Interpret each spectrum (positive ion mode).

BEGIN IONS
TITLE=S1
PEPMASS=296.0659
71.0723 4
86.0963 17 C5H12N+
104.1070 100 C5H14NO+ choline
148.0005 8
169.9848 28
170.0388 4
180.9051 5
181.9770 3
184.0106 4
236.9940 16
249.0371 5
296.0646 12 precursor
END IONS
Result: Likely Glycero-3-phosphocholine, C[N+](C)(C)CCOP(=O)([O-])OCC(O)CO (C8H20NO6P, [M+K]+). Class: Glycerophospholipids. Retention time: 0.2 min.
Ranked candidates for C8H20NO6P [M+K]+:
81% Glycero-3-phosphocholine, C[N+](C)(C)CCOP(=O)([O-])OCC(O)CO
19% something else

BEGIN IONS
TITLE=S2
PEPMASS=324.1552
113.0730 7
120.0807 100 C8H10N+
121.0838 9
131.0468 4
131.0804 27 C5H11N2O2+ (loss of C10H11NO3)
132.0828 4
149.0612 3
159.0722 3
166.0863 68 C9H12NO2+ (loss of C6H10N2O3)
167.0909 10
172.0761 11 C11H10NO+ (loss of C4H12N2O4)
207.1139 7
217.0996 4
235.1072 4
253.1173 17 C12H17N2O4+ (loss of C3H5NO)
254.1173 4
END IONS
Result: [M+H]+ of C15H21N3O5; probably Ala-Ser-Phe, CC(N)C(=O)NC(CO)C(=O)NC(Cc1ccccc1)C(=O)O or a near isomer. Class: Polypeptides. Retention time: 1.3 min.
Ranked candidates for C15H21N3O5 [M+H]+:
77% Ala-Ser-Phe, CC(N)C(=O)NC(CO)C(=O)NC(Cc1ccccc1)C(=O)O
23% something else

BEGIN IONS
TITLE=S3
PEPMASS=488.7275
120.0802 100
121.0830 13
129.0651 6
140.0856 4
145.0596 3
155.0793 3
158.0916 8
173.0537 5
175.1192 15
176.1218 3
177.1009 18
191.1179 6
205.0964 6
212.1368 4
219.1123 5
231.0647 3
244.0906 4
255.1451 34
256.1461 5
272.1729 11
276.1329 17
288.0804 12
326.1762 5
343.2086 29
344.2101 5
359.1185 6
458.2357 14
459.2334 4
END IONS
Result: Low-mass fragments fit 158.0916 C6H12N3O2+, 129.0651 C5H9N2O2+, 120.0802 C8H10N+. Possible markers: 120.0802 (phenylalanine immonium). Retention time: 2.5 min.

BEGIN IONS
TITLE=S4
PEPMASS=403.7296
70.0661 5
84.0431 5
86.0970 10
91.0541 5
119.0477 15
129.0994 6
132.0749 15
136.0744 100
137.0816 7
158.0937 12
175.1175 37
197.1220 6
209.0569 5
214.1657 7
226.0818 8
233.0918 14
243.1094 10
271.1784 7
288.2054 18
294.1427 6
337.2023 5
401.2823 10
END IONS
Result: Low-mass fragments fit 137.0816 C6H9N4+, 91.0541 C7H7+. Retention time: 2.7 min.

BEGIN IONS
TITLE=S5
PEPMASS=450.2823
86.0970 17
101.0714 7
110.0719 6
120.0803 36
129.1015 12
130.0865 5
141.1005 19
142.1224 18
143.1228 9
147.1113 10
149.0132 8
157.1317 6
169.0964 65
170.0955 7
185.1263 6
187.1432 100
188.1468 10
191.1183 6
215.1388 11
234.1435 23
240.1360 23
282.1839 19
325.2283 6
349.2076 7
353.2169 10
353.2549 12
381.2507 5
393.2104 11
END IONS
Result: Low-mass fragments fit 170.0955 C12H12N+, 142.1224 C8H16NO+, 130.0865 C6H12NO2+, 120.0803 C8H10N+, 101.0714 C4H9N2O+. Possible markers: 120.0803 (phenylalanine immonium). Retention time: 3.0 min.

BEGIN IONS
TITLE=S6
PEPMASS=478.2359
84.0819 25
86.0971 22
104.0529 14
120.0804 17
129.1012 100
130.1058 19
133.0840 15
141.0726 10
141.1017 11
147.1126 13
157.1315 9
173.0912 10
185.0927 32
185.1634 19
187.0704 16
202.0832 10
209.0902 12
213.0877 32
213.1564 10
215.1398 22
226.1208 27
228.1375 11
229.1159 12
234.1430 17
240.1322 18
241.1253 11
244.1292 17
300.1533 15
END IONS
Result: Low-mass fragments fit 173.0912 C7H13N2O3+, 147.1126 C6H15N2O2+, 141.1017 C7H13N2O+, 120.0804 C8H10N+. Possible markers: 120.0804 (phenylalanine immonium). Retention time: 3.1 min.

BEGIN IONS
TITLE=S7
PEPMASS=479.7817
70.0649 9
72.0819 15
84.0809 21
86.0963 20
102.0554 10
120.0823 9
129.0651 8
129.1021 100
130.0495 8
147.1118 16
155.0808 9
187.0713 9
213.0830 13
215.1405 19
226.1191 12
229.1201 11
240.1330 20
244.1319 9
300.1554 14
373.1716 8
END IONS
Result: Low-mass fragments fit 155.0808 C7H11N2O2+, 147.1118 C6H15N2O2+, 130.0495 C5H8NO3+, 129.1021 C6H13N2O+, 129.0651 C5H9N2O2+, 86.0963 C5H12N+, 84.0809 C5H10N+, 70.0649 C4H8N+. Possible markers: 86.0963 (leucine or isoleucine immonium), 84.0809 (lysine or pipecolate immonium). Retention time: 3.1 min.

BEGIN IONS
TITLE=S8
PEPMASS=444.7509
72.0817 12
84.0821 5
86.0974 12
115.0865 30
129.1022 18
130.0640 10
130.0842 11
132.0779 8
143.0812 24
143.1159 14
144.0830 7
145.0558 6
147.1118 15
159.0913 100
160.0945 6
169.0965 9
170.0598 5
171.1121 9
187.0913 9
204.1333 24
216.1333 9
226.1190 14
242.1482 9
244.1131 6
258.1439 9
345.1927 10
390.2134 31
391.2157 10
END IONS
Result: Low-mass fragments fit 169.0965 C8H13N2O2+, 159.0913 C10H11N2+, 147.1118 C6H15N2O2+, 143.0812 C6H11N2O2+, 129.1022 C6H13N2O+, 115.0865 C5H11N2O+. Possible markers: 159.0913 (tryptophan immonium). Retention time: 3.2 min.

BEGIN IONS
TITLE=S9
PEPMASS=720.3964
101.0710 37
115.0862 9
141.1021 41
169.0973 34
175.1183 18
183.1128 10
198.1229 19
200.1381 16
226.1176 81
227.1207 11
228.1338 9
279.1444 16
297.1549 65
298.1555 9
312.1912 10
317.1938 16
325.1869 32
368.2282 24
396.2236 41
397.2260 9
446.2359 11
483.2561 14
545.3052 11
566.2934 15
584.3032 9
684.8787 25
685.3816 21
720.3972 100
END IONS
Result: Low-mass fragments fit 141.1021 C7H13N2O+, 115.0862 C5H11N2O+, 101.0710 C4H9N2O+. Retention time: 3.2 min.

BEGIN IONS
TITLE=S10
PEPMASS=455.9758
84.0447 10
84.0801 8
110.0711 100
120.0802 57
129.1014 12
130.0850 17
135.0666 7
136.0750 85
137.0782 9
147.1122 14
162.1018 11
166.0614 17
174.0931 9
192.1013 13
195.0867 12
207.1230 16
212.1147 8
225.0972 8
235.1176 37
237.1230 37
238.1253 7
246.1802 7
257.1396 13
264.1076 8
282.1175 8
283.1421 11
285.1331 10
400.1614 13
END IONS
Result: Low-mass fragments fit 162.1018 C9H12N3+, 147.1122 C6H15N2O2+, 120.0802 C8H10N+, 110.0711 C5H8N3+, 84.0801 C5H10N+, 84.0447 C4H6NO+. Possible markers: 120.0802 (phenylalanine immonium), 110.0711 (histidine immonium). Retention time: 3.2 min.

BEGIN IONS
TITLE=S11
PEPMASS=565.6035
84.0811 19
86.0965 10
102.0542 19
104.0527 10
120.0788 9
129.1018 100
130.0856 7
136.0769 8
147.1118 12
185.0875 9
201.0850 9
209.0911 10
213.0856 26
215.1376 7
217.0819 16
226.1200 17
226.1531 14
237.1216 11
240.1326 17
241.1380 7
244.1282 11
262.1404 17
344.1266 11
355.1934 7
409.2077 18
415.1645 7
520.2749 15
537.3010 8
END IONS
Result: Low-mass fragments fit 147.1118 C6H15N2O2+, 129.1018 C6H13N2O+, 102.0542 C4H8NO2+, 86.0965 C5H12N+, 84.0811 C5H10N+. Possible markers: 84.0811 (lysine or pipecolate immonium). Retention time: 3.2 min.

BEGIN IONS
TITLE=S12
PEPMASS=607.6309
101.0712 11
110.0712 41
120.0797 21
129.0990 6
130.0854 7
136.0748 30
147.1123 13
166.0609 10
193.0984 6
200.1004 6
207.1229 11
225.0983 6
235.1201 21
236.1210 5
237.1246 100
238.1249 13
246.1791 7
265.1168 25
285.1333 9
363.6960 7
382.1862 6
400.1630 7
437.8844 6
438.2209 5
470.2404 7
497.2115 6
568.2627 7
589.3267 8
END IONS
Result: Low-mass fragments fit 147.1123 C6H15N2O2+, 110.0712 C5H8N3+, 101.0712 C4H9N2O+. Possible markers: 110.0712 (histidine immonium). Retention time: 3.3 min.

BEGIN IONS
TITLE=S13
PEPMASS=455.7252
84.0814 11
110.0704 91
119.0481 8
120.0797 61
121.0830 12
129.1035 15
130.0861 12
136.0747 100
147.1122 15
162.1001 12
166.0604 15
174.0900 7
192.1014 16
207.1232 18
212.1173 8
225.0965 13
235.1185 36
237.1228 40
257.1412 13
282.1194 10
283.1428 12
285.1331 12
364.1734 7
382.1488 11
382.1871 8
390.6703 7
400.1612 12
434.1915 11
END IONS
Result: Low-mass fragments fit 147.1122 C6H15N2O2+, 130.0861 C6H12NO2+, 110.0704 C5H8N3+. Possible markers: 110.0704 (histidine immonium). Retention time: 3.3 min.

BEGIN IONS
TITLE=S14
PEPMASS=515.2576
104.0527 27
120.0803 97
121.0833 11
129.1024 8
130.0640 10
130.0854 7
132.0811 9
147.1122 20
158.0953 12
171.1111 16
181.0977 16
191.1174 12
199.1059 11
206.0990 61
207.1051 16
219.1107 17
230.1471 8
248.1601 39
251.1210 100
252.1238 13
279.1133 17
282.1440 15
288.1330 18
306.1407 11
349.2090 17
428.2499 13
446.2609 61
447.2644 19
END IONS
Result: Low-mass fragments fit 147.1122 C6H15N2O2+, 132.0811 C9H10N+, 129.1024 C6H13N2O+, 120.0803 C8H10N+. Possible markers: 120.0803 (phenylalanine immonium). Retention time: 3.3 min.

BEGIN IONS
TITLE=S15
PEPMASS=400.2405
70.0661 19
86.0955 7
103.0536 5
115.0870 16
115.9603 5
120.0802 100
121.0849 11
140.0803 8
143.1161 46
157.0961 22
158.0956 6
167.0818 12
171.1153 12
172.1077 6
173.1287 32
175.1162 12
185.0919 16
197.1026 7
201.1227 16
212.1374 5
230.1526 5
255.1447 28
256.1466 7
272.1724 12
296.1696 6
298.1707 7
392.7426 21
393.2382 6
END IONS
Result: Low-mass fragments fit 172.1077 C7H14N3O2+, 158.0956 C11H12N+, 120.0802 C8H10N+. Possible markers: 120.0802 (phenylalanine immonium). Retention time: 3.3 min.

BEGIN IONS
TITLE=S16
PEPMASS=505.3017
70.0664 10
86.0956 9 C5H12N+
110.0697 4
122.0690 2
127.0846 2
132.1013 4
136.0752 40 C8H10NO+
137.0786 4
141.0990 2
155.0806 5 C7H11N2O2+
167.0923 6 C7H11N4O+
178.0600 6 C8H8N3O2+
183.1508 4
195.0875 16 C8H11N4O2+
196.0879 2
198.1209 2
203.1390 3
226.1166 6
229.1543 100 C11H21N2O3+
230.1563 13
249.1585 13 C14H21N2O2+
250.1592 2
277.1547 2
297.1544 2
308.1687 4
344.1476 2
392.2147 2
423.1986 3
END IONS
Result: [M+H]+ of C26H40N4O6; a weak lead is CCC(C)C(NC(=O)C1CCCN1C(=O)C(NC(=O)C(N)Cc1ccc(O)cc1)C(C)CC)C(=O)O or something close to it. Retention time: 3.4 min.

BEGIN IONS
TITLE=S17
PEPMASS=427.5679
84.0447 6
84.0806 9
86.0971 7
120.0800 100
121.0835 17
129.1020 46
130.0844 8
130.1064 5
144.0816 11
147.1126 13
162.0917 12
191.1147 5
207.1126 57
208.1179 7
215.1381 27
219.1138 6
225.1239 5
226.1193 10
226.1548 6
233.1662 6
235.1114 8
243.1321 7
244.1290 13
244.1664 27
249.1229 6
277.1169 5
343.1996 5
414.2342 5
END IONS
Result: Low-mass fragments fit 147.1126 C6H15N2O2+, 129.1020 C6H13N2O+, 120.0800 C8H10N+, 84.0806 C5H10N+, 84.0447 C4H6NO+. Possible markers: 120.0800 (phenylalanine immonium). Retention time: 3.5 min.

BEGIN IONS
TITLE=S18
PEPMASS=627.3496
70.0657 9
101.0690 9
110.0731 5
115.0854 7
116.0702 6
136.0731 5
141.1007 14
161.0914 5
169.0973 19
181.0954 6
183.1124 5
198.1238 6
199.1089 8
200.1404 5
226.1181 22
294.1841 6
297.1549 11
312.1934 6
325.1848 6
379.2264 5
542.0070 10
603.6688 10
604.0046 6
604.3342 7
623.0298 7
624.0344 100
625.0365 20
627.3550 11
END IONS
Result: Low-mass fragments fit 161.0914 C6H13N2O3+, 116.0702 C5H10NO2+. Retention time: 3.5 min.

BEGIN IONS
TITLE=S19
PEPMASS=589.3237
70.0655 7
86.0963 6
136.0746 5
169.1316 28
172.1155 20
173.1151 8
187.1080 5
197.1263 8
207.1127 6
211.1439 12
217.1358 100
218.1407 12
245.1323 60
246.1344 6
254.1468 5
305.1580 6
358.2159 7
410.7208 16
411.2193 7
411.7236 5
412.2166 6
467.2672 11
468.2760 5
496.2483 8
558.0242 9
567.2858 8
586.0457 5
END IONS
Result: Best ion formula, uncertain: C30H45N4O8+. This ion alone may not settle the call. Much of the strong signal is not assigned to this ion. Retention time: 3.7 min.

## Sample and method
Organism or sample type: Mus musculus
Acquired on: impact
Method: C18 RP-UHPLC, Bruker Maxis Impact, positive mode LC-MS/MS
Tags: GNPS, Metabolomics, mus musculus
